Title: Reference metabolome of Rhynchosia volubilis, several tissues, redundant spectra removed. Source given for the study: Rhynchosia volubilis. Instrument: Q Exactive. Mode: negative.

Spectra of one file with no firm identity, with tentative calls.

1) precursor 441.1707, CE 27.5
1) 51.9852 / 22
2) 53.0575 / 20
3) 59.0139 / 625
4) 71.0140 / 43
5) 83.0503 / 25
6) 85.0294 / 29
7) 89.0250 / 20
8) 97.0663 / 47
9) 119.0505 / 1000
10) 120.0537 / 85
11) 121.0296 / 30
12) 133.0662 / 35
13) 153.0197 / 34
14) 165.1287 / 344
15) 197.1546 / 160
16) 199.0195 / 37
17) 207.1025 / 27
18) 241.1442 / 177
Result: Tentative formulas, best first: C28H25O5-, score 0.70; C20H29N2O7S-, score 0.26. If right, neutral C28H26O5, [M-H]-. If C28H25O5-: assigned ions: 119.0505 C8H7O-, 97.0663 C6H9O-, 71.0140 C3H3O2-, 59.0139 C2H3O2-.

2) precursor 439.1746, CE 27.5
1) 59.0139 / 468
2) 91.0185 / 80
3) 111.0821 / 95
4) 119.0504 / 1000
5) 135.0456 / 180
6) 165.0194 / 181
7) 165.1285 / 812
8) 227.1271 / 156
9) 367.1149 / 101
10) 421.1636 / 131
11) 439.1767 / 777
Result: Neutral losses: H2O to 421.1636. Low-mass fragments fit 165.1285 C11H17O-, 111.0821 C7H11O-, 59.0139 C2H3O2-.

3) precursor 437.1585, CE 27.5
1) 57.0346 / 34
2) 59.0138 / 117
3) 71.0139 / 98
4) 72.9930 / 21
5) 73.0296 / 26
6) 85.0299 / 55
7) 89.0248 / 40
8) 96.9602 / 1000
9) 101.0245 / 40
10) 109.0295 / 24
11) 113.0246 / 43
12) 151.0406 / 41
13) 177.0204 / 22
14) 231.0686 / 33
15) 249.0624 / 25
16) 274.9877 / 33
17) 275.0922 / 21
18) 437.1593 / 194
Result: Low-mass fragments fit 85.0299 C4H5O2-, 71.0139 C3H3O2-, 59.0138 C2H3O2-.
